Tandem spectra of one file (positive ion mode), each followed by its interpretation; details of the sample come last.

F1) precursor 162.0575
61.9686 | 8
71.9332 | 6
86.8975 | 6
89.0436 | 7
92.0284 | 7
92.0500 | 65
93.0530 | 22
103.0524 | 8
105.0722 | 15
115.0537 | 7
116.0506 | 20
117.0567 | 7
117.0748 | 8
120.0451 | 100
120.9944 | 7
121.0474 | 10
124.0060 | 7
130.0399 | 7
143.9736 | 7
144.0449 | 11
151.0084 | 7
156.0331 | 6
Ion formula probably C6H12NO2S+. This spectrum alone may not be enough to confirm it. Much of the strong signal is not assigned to this ion. tR 3.2 min.

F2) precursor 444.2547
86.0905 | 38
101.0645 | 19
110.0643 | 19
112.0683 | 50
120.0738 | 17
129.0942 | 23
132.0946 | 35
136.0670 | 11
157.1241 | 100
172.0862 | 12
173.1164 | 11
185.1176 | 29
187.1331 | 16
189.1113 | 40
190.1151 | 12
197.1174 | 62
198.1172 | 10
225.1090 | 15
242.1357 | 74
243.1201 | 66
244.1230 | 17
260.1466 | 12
Small ions: 172.0862 C10H10N3+. No formula scored well. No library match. tR 3.3 min.

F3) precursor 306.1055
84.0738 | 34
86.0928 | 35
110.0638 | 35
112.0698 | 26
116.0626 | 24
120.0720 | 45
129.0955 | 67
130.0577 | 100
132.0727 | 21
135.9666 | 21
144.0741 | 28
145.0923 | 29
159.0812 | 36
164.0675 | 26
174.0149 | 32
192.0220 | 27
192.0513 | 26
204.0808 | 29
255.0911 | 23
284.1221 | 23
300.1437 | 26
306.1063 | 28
No formula scored well. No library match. tR 3.4 min.

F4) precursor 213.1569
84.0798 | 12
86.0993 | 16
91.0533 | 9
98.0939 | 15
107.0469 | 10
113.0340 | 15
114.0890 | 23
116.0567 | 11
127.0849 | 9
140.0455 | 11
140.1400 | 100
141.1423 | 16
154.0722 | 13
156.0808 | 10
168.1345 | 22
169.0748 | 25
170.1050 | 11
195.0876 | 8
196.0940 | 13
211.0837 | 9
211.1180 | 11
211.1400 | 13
Losses from the precursor: CH3NO to 168.1345. Small ions: 84.0798 C5H10N+. No formula scored well. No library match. tR 3.4 min.

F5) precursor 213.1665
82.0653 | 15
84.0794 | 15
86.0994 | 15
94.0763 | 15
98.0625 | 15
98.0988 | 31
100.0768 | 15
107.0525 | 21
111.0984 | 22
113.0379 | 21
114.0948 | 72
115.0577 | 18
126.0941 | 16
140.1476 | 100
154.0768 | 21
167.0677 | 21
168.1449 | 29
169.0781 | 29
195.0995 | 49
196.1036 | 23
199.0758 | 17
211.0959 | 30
Losses from the precursor: CH3NO to 168.1449. No formula scored well. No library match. tR 3.4 min.

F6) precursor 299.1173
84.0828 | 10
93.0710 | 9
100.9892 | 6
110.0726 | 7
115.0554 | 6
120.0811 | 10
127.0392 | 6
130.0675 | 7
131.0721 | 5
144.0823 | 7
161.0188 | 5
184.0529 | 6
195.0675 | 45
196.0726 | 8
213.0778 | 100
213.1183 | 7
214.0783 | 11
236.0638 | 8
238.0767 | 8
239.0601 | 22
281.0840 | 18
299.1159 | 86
Small ions: 127.0392 C6H7O3+, 120.0811 C8H10N+. No formula scored well. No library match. tR 3.4 min.

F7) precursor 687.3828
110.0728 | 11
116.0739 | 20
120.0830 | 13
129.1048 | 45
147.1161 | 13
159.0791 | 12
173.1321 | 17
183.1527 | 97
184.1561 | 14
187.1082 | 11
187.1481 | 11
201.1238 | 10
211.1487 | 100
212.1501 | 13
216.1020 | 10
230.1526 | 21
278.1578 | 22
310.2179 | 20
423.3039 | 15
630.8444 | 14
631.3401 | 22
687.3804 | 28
Small ions: 173.1321 C13H17+, 147.1161 C11H15+. No formula scored well. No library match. tR 3.4 min.

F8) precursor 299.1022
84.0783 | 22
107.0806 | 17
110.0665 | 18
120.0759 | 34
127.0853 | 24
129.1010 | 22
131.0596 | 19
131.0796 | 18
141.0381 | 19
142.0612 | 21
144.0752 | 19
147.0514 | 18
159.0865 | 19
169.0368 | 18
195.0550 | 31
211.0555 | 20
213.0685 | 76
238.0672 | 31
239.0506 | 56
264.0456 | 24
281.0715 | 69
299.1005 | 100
Small ions: 131.0596 C8H7N2+, 107.0806 C3H11N2O2+. No formula scored well. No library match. tR 3.5 min.

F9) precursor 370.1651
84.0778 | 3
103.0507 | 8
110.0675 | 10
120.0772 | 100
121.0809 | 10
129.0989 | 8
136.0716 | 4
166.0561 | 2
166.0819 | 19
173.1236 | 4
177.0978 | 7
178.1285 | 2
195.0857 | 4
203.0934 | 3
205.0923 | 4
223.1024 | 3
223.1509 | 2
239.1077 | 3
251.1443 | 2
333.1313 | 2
Ion formula probably C21H24NO5+. tR 3.5 min.

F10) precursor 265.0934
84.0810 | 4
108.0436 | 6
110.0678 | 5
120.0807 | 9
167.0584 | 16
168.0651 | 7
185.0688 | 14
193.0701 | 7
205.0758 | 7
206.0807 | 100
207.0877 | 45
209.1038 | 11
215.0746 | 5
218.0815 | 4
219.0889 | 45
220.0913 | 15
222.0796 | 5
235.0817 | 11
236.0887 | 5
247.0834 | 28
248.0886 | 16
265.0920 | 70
Losses from the precursor: H2O to 247.0834, CH2O to 235.0817. Small ions: 120.0807 C8H10N+. No formula scored well. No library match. tR 3.5 min.

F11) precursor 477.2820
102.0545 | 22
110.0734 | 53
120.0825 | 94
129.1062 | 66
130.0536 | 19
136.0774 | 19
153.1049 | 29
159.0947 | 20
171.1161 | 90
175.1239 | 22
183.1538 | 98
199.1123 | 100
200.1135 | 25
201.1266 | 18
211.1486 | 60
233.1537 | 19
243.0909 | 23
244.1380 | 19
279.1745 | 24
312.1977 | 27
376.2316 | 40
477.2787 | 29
Small ions: 171.1161 C13H15+, 102.0545 C4H8NO2+. No formula scored well. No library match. tR 3.5 min.

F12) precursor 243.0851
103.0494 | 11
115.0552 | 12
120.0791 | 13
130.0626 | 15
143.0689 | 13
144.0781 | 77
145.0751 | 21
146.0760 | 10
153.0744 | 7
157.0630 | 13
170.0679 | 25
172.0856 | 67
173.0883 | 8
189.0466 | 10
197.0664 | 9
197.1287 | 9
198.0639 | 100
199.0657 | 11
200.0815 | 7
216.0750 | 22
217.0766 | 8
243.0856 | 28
Losses from the precursor: HCN to 216.0750, CH3NO to 198.0639. Small ions: 145.0751 C9H9N2+, 103.0494 C3H7N2O2+. No formula scored well. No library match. tR 3.6 min.

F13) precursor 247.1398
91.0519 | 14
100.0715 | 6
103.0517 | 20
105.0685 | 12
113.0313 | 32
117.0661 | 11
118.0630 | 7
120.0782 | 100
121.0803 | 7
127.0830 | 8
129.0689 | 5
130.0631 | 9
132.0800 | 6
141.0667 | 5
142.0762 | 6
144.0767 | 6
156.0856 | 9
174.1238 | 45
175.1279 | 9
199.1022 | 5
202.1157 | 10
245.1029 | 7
No formula scored well. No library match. tR 3.6 min.

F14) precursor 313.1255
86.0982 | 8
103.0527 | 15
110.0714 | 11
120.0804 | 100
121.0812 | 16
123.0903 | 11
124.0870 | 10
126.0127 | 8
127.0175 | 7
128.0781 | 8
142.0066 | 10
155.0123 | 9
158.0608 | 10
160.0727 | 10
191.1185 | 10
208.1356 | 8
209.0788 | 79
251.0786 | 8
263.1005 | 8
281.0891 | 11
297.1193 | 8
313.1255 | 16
Small ions: 120.0804 C8H10N+. No formula scored well. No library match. tR 3.7 min.

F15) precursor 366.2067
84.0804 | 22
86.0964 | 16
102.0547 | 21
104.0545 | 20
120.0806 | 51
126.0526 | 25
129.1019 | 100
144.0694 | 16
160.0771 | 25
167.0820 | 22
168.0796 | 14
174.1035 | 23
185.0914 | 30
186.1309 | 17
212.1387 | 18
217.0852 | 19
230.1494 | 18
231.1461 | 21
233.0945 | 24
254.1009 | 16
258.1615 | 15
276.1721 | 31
Small ions: 120.0806 C8H10N+, 102.0547 C4H8NO2+, 86.0964 C5H12N+, 84.0804 C5H10N+. No formula scored well. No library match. tR 3.8 min.

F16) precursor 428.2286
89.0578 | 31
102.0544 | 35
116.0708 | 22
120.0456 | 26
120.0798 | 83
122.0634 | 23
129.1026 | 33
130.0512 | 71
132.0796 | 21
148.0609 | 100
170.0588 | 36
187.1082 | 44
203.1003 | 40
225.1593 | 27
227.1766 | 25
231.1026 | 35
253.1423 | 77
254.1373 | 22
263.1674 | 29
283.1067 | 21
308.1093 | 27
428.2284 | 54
Small ions: 129.1026 C6H13N2O+, 120.0798 C8H10N+, 116.0708 C5H10NO2+, 102.0544 C4H8NO2+. No formula scored well. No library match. tR 3.8 min.

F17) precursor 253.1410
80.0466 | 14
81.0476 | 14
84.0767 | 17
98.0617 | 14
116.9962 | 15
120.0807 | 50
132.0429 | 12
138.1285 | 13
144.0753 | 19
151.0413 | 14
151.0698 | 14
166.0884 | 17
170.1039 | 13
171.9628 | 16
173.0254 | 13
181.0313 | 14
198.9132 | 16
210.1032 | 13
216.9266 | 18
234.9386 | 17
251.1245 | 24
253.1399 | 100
Small ions: 120.0807 C8H10N+. No formula scored well. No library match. tR 3.8 min.

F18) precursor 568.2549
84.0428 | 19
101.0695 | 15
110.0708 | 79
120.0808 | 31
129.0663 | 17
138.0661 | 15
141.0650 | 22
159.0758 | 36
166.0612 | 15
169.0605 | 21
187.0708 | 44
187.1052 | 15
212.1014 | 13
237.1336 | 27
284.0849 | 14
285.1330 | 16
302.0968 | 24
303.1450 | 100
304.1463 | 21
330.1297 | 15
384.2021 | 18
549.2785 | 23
Small ions: 169.0605 C7H9N2O3+, 159.0758 C6H11N2O3+, 141.0650 C6H9N2O2+, 120.0808 C8H10N+, 110.0708 C5H8N3+. No formula scored well. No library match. tR 3.8 min.

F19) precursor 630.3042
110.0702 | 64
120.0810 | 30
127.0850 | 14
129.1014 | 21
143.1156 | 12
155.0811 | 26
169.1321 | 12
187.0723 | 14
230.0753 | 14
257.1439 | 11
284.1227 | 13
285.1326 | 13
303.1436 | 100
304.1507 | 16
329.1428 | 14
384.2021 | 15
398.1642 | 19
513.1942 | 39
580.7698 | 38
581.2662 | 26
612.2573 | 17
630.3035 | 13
Small ions: 120.0810 C8H10N+. No formula scored well. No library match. tR 3.8 min.

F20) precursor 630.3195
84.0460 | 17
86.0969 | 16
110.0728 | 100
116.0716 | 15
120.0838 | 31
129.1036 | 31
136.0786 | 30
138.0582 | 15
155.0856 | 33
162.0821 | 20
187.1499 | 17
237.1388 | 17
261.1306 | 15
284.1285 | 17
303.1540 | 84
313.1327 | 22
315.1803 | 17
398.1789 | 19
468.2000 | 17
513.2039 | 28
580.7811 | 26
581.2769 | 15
Small ions: 155.0856 C12H11+, 86.0969 C5H12N+. No formula scored well. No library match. tR 3.8 min.

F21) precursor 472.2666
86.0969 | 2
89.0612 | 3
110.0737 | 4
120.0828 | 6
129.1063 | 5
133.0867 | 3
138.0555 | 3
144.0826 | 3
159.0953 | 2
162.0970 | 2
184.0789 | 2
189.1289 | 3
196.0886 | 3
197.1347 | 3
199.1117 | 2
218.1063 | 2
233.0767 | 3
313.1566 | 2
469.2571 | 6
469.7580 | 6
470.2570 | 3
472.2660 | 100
Ion formula probably C27H38NO6+. This spectrum alone may not be enough to confirm it. tR 3.9 min.

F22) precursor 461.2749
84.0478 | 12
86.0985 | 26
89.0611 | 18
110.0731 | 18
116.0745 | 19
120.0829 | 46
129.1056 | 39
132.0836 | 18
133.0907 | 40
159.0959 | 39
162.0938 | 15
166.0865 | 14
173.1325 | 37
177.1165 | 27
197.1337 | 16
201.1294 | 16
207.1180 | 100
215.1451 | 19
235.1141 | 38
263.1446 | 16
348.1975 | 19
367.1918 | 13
Ion formula probably C22H38N4NaO5+. Another ion of the same compound would help confirm this. tR 3.9 min.

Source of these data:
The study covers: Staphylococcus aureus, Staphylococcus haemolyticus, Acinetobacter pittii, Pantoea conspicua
Mass spectrometer: maXis
Method: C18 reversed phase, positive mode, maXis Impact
Material: bacterial isolate extract
Extract: 50% methanol
Data set: Metabolome vs Metagenome Project
Tags: Bacteria, ISS
